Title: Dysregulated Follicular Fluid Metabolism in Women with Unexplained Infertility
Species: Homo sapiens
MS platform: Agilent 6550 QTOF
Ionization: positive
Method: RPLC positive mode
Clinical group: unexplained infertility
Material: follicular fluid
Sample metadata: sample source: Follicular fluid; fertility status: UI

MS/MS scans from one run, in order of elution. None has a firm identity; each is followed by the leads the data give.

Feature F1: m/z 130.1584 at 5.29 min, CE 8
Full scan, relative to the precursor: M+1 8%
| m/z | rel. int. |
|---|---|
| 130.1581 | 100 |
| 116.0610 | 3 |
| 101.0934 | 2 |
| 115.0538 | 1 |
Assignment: Ion formula C8H20N+; adduct and structure open.

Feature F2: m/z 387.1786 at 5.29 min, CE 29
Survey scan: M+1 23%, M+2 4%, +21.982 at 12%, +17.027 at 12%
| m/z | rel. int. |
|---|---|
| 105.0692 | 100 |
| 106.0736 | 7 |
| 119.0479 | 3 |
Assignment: [M+H]+ of C22H26O6; best candidate, uncertain: Cc1ccc(C2OC3COC(c4ccc(C)cc4)OC3C(C(O)CO)O2)cc1. Estimated probability 0.59.
Ranked candidates for C22H26O6 [M+H]+: Cc1ccc(C2OC3COC(c4ccc(C)cc4)OC3C(C(O)CO)O2)cc1 (0.59); none of these (0.41)
Peaks: 105.0692: C8H9+

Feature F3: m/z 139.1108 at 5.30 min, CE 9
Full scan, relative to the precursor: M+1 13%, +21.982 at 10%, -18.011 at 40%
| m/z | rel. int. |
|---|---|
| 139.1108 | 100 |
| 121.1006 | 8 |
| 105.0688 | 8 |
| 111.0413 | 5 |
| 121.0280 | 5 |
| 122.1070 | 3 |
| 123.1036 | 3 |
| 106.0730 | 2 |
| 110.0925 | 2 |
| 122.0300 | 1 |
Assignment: C9H15O+; most likely C9H14O as [M+H]+. No structure assigned.

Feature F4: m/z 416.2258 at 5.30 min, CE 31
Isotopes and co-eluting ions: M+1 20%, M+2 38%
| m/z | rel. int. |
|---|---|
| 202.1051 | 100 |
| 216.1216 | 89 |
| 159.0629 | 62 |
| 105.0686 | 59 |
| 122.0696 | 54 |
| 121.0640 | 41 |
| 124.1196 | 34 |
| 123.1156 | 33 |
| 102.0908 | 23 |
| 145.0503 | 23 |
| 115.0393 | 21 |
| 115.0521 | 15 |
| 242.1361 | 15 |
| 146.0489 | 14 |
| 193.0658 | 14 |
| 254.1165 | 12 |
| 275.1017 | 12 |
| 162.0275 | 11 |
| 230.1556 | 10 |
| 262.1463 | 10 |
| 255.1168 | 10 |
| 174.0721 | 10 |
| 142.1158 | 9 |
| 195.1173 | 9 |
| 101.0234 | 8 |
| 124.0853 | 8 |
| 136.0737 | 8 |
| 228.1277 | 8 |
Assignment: Ion formula C20H34NO8+; adduct and structure open. This scan alone may not settle the call.

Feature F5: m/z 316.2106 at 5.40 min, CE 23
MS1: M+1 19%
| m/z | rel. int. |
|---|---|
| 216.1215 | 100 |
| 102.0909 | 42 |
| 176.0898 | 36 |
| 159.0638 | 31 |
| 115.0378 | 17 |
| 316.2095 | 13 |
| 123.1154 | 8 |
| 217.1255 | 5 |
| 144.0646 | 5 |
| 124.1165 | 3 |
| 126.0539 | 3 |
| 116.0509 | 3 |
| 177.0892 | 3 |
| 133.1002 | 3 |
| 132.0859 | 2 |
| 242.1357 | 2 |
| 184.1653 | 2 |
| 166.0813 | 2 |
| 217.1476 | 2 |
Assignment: [M+H]+ of C16H29NO5; best candidate, uncertain: COC(=O)CCC(=O)OCCN1C(C)(C)CC(O)CC1(C)C. Estimated probability 0.63.
Ranked candidates for C16H29NO5 [M+H]+: COC(=O)CCC(=O)OCCN1C(C)(C)CC(O)CC1(C)C (0.63); C=C(CC(=O)OC)OOCCN1C(C)(C)CC(O)CC1(C)C (0.06); COC(=O)CCC(=O)OCCN1C(C)(C)CCC(O)C1(C)C (0.03); none of these (0.28)
Peaks: 316.2095: precursor; 216.1215: C10H18NO4+; 176.0898: C7H14NO4+; 159.0638: C7H11O4+; 144.0646: C6H10NO3+; 123.1154: C9H15+; 115.0378: C5H7O3+; 102.0909: C5H12NO+

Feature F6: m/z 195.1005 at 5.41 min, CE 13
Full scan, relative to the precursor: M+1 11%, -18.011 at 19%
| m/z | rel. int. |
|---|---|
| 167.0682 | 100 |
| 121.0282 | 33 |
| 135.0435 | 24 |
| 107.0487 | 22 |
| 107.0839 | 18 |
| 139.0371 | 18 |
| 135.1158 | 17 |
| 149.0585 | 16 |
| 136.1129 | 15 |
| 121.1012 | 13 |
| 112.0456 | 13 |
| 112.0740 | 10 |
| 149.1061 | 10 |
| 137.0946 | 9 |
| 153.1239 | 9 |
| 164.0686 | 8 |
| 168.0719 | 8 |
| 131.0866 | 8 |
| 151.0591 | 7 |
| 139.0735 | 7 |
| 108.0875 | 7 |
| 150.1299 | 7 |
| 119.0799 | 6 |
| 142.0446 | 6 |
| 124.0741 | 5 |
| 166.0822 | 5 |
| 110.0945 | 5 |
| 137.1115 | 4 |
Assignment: Ion formula C11H15O3+; adduct and structure open. This scan alone may not settle the call.

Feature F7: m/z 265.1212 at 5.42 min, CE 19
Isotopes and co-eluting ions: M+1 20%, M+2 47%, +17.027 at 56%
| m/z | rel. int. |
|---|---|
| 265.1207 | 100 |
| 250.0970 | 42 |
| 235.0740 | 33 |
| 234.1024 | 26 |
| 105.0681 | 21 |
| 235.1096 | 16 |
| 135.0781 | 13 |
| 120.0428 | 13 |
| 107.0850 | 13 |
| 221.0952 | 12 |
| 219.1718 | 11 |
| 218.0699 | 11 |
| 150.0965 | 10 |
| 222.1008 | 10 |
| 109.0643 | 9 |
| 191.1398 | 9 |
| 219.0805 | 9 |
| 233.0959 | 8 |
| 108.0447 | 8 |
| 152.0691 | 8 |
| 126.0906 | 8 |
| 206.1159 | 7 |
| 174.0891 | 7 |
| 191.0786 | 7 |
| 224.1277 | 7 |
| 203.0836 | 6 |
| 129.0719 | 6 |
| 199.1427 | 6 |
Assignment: Ion formula C18H17O2+; adduct and structure open. This scan alone may not settle the call.

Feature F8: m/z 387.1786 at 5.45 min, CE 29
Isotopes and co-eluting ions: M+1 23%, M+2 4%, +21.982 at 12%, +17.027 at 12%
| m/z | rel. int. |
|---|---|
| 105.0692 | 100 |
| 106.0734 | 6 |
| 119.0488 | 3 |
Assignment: [M+H]+ of C22H26O6; best candidate, uncertain: Cc1ccc(C2OC3COC(c4ccc(C)cc4)OC3C(C(O)CO)O2)cc1. Estimated probability 0.51.
Ranked candidates for C22H26O6 [M+H]+: Cc1ccc(C2OC3COC(c4ccc(C)cc4)OC3C(C(O)CO)O2)cc1 (0.51); Cc1ccc(C2OCC(C3OC(c4ccc(C)cc4)OC3C(O)CO)O2)cc1 (0.05); Cc1ccc(C2OCC(C(O)C(O)C3COC(c4ccc(C)cc4)O3)O2)cc1 (0.04); none of these (0.40)
Peaks: 105.0692: C8H9+

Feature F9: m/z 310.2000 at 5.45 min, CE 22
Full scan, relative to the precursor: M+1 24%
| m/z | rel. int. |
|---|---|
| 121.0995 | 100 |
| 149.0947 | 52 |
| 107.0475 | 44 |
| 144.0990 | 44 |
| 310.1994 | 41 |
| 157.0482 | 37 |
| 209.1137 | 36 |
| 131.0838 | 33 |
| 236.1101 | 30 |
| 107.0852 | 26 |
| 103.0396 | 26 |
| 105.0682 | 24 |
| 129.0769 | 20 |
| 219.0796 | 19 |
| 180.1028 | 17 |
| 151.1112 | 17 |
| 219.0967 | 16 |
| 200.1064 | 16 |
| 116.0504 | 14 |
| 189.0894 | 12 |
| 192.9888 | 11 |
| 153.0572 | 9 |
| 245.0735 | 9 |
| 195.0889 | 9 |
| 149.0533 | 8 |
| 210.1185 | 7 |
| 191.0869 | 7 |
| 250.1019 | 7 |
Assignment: Ion formula C17H28NO4+; adduct and structure open. This scan alone may not settle the call.

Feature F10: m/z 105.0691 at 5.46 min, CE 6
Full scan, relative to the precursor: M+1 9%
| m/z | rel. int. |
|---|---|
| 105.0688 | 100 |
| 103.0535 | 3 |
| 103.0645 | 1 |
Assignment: Ion formula C8H9+; adduct and structure open.

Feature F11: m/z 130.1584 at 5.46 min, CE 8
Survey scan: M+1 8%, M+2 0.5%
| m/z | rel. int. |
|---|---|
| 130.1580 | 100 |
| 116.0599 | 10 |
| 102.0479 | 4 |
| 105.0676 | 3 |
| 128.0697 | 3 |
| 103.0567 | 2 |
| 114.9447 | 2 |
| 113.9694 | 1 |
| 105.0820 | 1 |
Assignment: Best ion formula, uncertain: C8H20N+.

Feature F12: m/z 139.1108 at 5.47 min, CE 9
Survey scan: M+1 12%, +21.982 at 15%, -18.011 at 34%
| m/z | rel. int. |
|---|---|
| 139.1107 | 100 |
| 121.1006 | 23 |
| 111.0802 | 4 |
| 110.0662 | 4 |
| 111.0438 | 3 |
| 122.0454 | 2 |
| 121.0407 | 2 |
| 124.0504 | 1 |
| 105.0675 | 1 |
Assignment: C9H15O+; most likely C9H14O as [M+H]+. No structure assigned. This scan alone may not settle the call. Estimated probability 0.88.
Ranked candidates for C9H14O [M+H]+: CC(=O)C1CC=C(C)CC1 (0.28); none of these (0.72)
Peaks: 139.1107: precursor; 121.1006: C9H13+ (loss of H2O); 111.0802: C7H11O+ (loss of C2H4)

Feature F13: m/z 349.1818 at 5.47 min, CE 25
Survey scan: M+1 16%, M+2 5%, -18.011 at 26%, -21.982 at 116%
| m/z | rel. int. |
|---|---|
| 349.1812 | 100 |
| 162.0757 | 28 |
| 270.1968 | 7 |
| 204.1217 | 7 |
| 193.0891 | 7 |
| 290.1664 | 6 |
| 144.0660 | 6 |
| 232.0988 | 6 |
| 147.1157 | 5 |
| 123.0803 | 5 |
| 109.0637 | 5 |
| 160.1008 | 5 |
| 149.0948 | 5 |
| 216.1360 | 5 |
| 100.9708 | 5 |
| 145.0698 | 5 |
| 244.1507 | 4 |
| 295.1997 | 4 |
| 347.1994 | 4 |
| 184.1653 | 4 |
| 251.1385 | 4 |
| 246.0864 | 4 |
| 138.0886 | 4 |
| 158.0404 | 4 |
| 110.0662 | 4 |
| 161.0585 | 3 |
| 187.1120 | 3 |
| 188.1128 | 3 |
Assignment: Best ion formula, uncertain: C14H30NaO8+. This ion alone may not settle the call.

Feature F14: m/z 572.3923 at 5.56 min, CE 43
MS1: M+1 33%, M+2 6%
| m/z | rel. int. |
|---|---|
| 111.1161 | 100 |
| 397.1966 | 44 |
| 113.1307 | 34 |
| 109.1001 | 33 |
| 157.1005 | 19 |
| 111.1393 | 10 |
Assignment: Fragments with one fitting formula: 157.1005 C12H13+, 111.1161 C8H15+, 109.1001 C8H13+. Formula: undetermined. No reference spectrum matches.

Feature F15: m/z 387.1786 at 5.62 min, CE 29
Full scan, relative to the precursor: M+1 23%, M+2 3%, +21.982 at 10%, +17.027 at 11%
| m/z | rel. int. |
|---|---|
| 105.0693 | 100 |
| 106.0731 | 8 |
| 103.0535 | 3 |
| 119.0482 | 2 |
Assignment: [M+H]+ of C22H26O6; best candidate, uncertain: Cc1ccc(C2OC3COC(c4ccc(C)cc4)OC3C(C(O)CO)O2)cc1. Estimated probability 0.59.
Ranked candidates for C22H26O6 [M+H]+: Cc1ccc(C2OC3COC(c4ccc(C)cc4)OC3C(C(O)CO)O2)cc1 (0.59); none of these (0.41)
Peaks: 105.0693: C8H9+
